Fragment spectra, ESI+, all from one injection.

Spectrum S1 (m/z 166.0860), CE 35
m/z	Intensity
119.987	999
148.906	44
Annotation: Best ion formula, uncertain: C9H12NO2+. This scan alone may not settle the call. Much of the strong signal is not assigned to this ion. The spectrum may be mixed. Elutes at 29.1 min.

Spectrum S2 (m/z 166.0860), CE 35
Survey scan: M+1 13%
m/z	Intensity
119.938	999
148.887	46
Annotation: Best ion formula, uncertain: C9H12NO2+. This scan alone may not settle the call. Much of the strong signal is not assigned to this ion. Elutes at 29.1 min.

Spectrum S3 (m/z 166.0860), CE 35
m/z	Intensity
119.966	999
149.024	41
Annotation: Ion formula C9H12NO2+; adduct and structure open. This scan alone may not settle the call. Much of the strong signal is not assigned to this ion. The spectrum may be mixed. Elutes at 29.2 min.

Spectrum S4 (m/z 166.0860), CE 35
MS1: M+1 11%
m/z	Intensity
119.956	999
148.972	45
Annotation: Ion formula C9H12NO2+; adduct and structure open. This scan alone may not settle the call. Much of the strong signal is not assigned to this ion. Elutes at 29.5 min.

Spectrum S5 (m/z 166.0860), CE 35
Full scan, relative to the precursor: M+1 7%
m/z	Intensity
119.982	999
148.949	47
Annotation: Ion formula C9H12NO2+; adduct and structure open. This scan alone may not settle the call. Much of the strong signal is not assigned to this ion. Elutes at 29.6 min.

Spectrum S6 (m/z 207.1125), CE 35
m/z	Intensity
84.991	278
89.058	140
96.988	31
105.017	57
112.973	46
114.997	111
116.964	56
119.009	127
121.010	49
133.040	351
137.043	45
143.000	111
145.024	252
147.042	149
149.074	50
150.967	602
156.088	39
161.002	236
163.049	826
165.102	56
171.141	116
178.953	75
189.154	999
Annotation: Best ion formula, uncertain: C11H15N2O2+. Another ion of the same compound would help confirm this. Much of the strong signal is not assigned to this ion. Elutes at 29.6 min.

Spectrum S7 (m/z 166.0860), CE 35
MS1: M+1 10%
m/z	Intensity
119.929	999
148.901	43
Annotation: Ion formula C9H12NO2+; adduct and structure open. This scan alone may not settle the call. Much of the strong signal is not assigned to this ion. Elutes at 29.6 min.

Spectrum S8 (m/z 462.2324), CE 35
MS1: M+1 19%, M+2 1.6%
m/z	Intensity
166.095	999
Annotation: Unassigned. Elutes at 29.8 min.

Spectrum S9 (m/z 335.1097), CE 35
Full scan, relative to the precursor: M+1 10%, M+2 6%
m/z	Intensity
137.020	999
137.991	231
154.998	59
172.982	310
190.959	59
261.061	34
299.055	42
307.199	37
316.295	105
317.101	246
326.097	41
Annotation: Candidate ion formulas, none certain: C12H19N2O9+ (48% of fragment height). Elutes at 29.9 min.

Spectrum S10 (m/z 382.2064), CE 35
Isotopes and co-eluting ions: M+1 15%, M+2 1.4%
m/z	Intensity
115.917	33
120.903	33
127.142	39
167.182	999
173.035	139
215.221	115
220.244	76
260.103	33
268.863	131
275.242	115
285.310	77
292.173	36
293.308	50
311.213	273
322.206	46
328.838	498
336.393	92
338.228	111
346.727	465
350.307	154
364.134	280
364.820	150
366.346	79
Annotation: Best ion formula, uncertain: C16H32NO9+. This scan alone may not settle the call. Much of the strong signal is not assigned to this ion. Elutes at 30.4 min.

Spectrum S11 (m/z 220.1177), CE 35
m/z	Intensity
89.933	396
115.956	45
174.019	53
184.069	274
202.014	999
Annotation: Best ion formula, uncertain: C9H18NO5+. Much of the strong signal is not assigned to this ion. Elutes at 30.6 min.

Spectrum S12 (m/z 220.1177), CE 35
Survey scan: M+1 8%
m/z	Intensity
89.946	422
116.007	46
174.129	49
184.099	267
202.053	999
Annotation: Best ion formula, uncertain: C9H18NO5+. Much of the strong signal is not assigned to this ion. Elutes at 30.9 min.

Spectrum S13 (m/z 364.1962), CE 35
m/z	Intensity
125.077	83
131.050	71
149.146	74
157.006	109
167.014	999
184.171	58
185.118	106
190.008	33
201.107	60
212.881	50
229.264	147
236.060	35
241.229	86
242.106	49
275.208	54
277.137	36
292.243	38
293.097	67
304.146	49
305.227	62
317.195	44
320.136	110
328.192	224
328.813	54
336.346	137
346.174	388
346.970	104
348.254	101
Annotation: Best ion formula, uncertain: C16H30NO8+. Another ion of the same compound would help confirm this. The spectrum may be mixed. Elutes at 31.1 min.

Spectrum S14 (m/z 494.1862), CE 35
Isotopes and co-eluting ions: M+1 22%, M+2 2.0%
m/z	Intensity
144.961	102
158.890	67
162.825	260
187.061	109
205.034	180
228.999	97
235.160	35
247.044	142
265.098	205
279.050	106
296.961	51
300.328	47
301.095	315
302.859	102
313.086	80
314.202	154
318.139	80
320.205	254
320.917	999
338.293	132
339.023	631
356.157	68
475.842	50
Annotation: Ion formula C20H32NO13+; adduct and structure open. This scan alone may not settle the call. Much of the strong signal is not assigned to this ion. Elutes at 31.1 min.

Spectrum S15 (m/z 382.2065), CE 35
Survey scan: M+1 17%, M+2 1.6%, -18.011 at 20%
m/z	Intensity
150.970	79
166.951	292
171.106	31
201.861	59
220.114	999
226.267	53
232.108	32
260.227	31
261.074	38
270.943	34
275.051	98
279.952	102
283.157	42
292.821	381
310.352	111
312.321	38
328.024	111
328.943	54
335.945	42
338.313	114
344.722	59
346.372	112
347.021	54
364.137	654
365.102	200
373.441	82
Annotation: Ion formula C16H32NO9+; adduct and structure open. This scan alone may not settle the call. Much of the strong signal is not assigned to this ion. Elutes at 31.3 min.

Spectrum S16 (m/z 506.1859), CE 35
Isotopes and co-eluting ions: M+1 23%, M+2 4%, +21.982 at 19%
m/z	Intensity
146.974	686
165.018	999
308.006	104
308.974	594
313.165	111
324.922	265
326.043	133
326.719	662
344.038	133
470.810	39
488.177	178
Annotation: Ion formula C21H32NO13+; adduct and structure open. This scan alone may not settle the call. Elutes at 31.4 min.

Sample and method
Listed for the study as a whole: Petroselinum crispum, blank sample
Acquired on: LTQ-FT (Thermo Fisher Scientific)
This injection: tissue: shoot; cultivar: Paramount; treatment: greenhouse grown; organism: Petroselinum crispum
Study: LC-MS analysis of parsley
